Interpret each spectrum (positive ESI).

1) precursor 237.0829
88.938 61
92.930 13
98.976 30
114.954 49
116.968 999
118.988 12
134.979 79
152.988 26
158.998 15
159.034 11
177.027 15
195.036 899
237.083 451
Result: Likely calcium adduct ion: CaC8H21O3S+. RT 5.2 min.

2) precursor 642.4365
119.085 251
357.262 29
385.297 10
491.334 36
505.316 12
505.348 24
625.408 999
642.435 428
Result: Mass differences fit NH3 to 625.408. Tentative formulas, best first: C38H60NO7+ 0.82. Assuming C38H60NO7+: fragments: 625.408 C38H57O7+, 119.085 C9H11+. RT 4.7 min.

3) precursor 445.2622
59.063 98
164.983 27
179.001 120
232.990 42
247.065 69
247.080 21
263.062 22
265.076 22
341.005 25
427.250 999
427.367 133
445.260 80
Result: Tentative formulas, best first: C23H41O6S+ 0.25; C24H37N4O2S+ 0.19. RT 4.7 min.

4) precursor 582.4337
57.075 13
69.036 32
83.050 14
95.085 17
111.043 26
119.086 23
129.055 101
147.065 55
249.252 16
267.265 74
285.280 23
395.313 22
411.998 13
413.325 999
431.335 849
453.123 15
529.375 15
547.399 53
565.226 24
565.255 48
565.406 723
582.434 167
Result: Tentative composition C33H60NO7+. RT 4.9 min.
Annotated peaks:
  582.434 C33H60NO7+ precursor
  565.406 C33H57O7+ loss of NH3
  547.399 C33H55O6+ loss of H2O + NH3
  431.335 C24H47O6+
  413.325 C24H45O5+
  147.065 C6H11O4+
  129.055 C6H9O3+

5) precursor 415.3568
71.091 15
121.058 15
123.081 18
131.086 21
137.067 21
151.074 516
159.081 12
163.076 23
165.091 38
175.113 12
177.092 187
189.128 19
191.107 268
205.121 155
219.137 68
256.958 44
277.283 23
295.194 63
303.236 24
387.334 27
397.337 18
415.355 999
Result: Ion formula C28H47O2+; adduct and structure open. RT 5.1 min.
Chance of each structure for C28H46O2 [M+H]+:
  CC(C)=CCCC(C)CCCC(C)CCCC1(C)CCc2cc(O)c(C)c(C)c2O1: 15%
  CC(C)=CCCC(C)CCCC(C)CCCC1(C)CCc2c(C)c(O)cc(C)c2O1: 7%
  something else: 78%
Annotated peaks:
  415.355 C28H47O2+ precursor
  219.137 C14H19O2+
  205.121 C13H17O2+
  191.107 C12H15O2+
  177.092 C11H13O2+
  165.091 C10H13O2+
  163.076 C10H11O2+
  131.086 C10H11+

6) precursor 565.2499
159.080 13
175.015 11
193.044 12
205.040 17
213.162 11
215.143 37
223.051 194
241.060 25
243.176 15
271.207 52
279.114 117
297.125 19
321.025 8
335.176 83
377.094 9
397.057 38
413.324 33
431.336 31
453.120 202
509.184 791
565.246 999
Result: Tentative composition C29H43O7P2+. RT 4.9 min.
Annotated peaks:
  565.246 C29H43O7P2+ precursor
  509.184 C25H35O7P2+ loss of C4H8
  453.120 C21H27O7P2+
  271.207 C19H27O+
  215.143 C15H19O+

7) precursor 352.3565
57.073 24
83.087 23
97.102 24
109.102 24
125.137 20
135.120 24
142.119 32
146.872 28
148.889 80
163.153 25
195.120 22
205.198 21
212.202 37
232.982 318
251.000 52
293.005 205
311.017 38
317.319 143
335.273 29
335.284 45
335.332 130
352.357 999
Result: Tentative composition C23H46NO+. A better scan would help confirm this. RT 5.1 min.

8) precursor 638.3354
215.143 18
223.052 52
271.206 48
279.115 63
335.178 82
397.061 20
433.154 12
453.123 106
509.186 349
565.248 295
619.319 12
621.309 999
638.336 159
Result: Tentative composition C33H54NO7P2+. RT 5.0 min.
Chance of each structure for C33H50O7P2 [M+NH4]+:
  CC(C)(C)c1ccc(OP2OCC3(CO2)COP(=O)(Oc2ccc(C(C)(C)C)cc2C(C)(C)C)OC3)c(C(C)(C)C)c1: 39%
  something else: 61%
Annotated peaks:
  638.336 C33H54NO7P2+ precursor
  621.309 C33H51O7P2+ loss of NH3
  565.248 C29H43O7P2+ loss of C4H11N
  509.186 C25H35O7P2+
  453.123 C21H27O7P2+
  271.206 C19H27O+
  223.052 C11H12O3P+

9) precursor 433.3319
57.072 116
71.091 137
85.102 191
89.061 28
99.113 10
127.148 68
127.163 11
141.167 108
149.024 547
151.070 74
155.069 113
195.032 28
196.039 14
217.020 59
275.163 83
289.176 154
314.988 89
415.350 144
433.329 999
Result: Ion formula C27H45O4+; adduct and structure open. A better scan would help confirm this. RT 5.1 min.

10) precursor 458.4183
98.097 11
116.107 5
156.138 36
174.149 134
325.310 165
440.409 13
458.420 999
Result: C27H56NO4+; most likely C27H55NO4 as [M+H]+. No structure assigned. Likely class: Fatty Acyls. A better scan would help confirm this. RT 5.1 min.
Annotated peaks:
  458.420 C27H56NO4+ precursor
  440.409 C27H54NO3+ loss of H2O
  325.310 C21H41O2+
  174.149 C9H20NO2+
  156.138 C9H18NO+
  98.097 C6H12N+

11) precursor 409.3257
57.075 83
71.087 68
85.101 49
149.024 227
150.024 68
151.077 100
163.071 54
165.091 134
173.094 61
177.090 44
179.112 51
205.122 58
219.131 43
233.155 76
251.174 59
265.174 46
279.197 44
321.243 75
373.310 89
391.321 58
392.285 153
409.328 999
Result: Low-mass fragments fit 85.101 C6H13+, 71.087 C5H11+. RT 5.1 min.

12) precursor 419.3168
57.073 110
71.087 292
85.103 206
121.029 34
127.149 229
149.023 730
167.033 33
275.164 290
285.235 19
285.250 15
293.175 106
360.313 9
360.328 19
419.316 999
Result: [M+H]+ of C26H42O4; a weak lead is Diisononyl phthalate, CC(C)CCCCCCOC(=O)c1ccccc1C(=O)OCCCCCCC(C)C or something close to it. Likely class: Benzene and substituted derivatives. RT 4.8 min.
Chance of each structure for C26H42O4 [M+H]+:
  Diisononyl phthalate, CC(C)CCCCCCOC(=O)c1ccccc1C(=O)OCCCCCCC(C)C: 54%
  Bis(3,5,5-trimethylhexyl) phthalate, CC(CCOC(=O)c1ccccc1C(=O)OCCC(C)CC(C)(C)C)CC(C)(C)C: 8%
  something else: 38%
Annotated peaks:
  419.316 C26H43O4+ precursor
  293.175 C17H25O4+
  275.164 C17H23O3+
  167.033 C8H7O4+
  149.023 C8H5O3+
  127.149 C9H19+
  121.029 C7H5O2+

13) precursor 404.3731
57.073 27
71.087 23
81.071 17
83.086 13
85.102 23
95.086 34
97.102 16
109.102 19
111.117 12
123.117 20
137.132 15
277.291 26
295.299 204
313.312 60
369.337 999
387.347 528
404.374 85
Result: Tentatively the lipid MG 20:0 (C23H46O4, [M+NH4]+). RT 4.7 min.
Annotated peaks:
  404.374 C23H50NO4+ precursor
  387.347 C23H47O4+ loss of NH3
  369.337 C23H45O3+ loss of H2O + NH3
  313.312 C20H41O2+ loss of C3H9NO2
  295.299 C20H39O+

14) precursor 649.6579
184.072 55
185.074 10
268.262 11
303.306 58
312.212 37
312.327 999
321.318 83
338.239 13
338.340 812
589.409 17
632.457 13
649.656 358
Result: Tentative composition C42H85N2O2+. RT 4.6 min.
Annotated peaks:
  649.656 C42H85N2O2+ precursor
  338.340 C22H44NO+
  321.318 C22H41O+
  312.327 C20H42NO+
  303.306 C22H39+

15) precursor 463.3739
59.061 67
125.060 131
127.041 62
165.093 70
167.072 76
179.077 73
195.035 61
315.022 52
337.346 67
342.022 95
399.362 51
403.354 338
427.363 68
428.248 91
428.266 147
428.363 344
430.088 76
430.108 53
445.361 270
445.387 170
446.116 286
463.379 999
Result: Tentative composition C29H51O4+. A better scan would help confirm this. RT 5.0 min.

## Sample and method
Species: Homo sapiens
This injection: clinical group: bipolar disorder (type I); method: positive mode QTOF; material: fasted plasma
Data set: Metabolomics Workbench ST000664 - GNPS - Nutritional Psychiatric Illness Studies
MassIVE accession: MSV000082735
